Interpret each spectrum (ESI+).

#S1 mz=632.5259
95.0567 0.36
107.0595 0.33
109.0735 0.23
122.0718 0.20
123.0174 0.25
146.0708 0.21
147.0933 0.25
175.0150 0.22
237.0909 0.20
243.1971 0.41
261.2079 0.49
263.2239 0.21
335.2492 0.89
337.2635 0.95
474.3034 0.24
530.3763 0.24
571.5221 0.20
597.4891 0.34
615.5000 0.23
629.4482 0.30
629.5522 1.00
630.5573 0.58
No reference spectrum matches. No confident formula. Losses from the precursor: NH3 to 615.5000, H2O + NH3 to 597.4891. Low-mass fragments fit 146.0708 C8H8N3+, 107.0595 C6H7N2+. It comes off at 8.0 min.

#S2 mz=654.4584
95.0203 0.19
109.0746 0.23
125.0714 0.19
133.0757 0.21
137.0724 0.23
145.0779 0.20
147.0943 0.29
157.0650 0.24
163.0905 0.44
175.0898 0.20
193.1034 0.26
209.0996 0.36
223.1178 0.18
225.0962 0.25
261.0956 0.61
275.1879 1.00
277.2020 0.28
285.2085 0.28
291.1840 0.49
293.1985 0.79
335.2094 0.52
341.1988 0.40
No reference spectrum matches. No confident formula. Low-mass fragments fit 133.0757 C8H9N2+, 125.0714 C6H9N2O+. It comes off at 5.4 min.

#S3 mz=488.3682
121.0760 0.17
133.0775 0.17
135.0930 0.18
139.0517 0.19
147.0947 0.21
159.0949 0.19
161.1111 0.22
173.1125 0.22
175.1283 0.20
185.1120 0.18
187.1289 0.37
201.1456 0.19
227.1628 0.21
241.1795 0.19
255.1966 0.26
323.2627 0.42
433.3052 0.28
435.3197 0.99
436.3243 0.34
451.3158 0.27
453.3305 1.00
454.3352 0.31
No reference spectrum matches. No confident formula. Losses from the precursor: H2O + NH3 to 453.3305. Low-mass fragments fit 121.0760 C7H9N2+. It comes off at 5.8 min.

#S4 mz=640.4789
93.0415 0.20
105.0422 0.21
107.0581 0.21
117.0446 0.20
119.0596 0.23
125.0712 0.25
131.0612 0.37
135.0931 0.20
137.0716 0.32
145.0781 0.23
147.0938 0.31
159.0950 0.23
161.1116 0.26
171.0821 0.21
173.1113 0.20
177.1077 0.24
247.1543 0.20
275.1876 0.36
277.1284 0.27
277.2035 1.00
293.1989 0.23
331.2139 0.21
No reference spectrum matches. No confident formula. Low-mass fragments fit 125.0712 C6H9N2O+, 119.0596 C7H7N2+, 117.0446 C7H5N2+. It comes off at 5.5 min.

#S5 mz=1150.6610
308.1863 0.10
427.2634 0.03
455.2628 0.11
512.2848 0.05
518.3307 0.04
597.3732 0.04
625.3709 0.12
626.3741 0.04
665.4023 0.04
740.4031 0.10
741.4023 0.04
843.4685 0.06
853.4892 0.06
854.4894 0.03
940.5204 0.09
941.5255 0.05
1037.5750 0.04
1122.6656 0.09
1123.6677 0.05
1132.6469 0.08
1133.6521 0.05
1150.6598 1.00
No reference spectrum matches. No confident formula. Losses from the precursor: H2O to 1132.6469, CO to 1122.6656. It comes off at 4.6 min.

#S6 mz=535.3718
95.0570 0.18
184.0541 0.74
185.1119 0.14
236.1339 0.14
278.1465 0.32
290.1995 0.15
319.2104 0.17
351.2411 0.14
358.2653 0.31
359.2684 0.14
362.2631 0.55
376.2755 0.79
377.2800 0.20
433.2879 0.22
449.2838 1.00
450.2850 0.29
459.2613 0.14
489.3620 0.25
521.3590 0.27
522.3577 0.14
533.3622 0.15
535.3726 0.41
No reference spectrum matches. No confident formula. It comes off at 5.3 min.

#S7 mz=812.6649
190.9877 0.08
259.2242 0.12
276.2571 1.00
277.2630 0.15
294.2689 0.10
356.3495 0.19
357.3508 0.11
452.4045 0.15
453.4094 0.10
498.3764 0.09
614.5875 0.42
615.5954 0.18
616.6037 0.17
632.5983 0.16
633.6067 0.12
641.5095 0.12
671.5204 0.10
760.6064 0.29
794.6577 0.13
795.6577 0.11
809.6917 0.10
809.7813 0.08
Best ion formula, uncertain: C47H90NO9+. It comes off at 8.8 min.

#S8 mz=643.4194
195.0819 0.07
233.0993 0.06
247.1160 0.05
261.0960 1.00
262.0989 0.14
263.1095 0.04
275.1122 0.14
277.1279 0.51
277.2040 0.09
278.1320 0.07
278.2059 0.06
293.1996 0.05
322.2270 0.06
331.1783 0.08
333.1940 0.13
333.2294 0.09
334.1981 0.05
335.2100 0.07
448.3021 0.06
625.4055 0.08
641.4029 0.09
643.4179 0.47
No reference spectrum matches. No confident formula. It comes off at 5.7 min.

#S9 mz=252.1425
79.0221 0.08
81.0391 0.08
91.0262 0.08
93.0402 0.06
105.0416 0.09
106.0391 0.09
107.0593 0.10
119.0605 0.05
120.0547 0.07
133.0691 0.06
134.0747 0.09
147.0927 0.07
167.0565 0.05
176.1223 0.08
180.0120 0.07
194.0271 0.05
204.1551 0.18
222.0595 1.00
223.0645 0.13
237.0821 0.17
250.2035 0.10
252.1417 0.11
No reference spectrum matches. No confident formula. It comes off at 4.0 min.

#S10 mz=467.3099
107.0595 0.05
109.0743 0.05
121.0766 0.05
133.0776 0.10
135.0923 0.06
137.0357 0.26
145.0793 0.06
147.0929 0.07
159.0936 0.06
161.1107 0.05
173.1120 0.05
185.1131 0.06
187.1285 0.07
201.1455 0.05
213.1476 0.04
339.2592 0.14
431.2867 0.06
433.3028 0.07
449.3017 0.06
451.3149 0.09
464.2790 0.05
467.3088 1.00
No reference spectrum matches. No confident formula. Losses from the precursor: 2 H2O to 431.2867. Low-mass fragments fit 107.0595 C6H7N2+. It comes off at 6.1 min.

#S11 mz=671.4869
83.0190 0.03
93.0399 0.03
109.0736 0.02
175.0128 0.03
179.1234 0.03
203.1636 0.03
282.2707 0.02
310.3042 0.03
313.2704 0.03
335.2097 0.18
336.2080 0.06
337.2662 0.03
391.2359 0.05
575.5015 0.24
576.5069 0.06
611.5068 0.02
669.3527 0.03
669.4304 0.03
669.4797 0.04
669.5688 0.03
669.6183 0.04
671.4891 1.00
Best ion formula, uncertain: C39H68NaO7+. This spectrum alone may not be enough to confirm it. It comes off at 7.6 min.

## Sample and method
Source: Cortinarius athabascus
Instrument: impact HD
Sample metadata: setting: wild collected, mushroom festival, rural; extract: methanol; material: mushroom fruiting body tissue
Title: Mount Pisgah Mushrooms 2019 Samples
Tags: Mushrooms, Mount Pisgah
Repository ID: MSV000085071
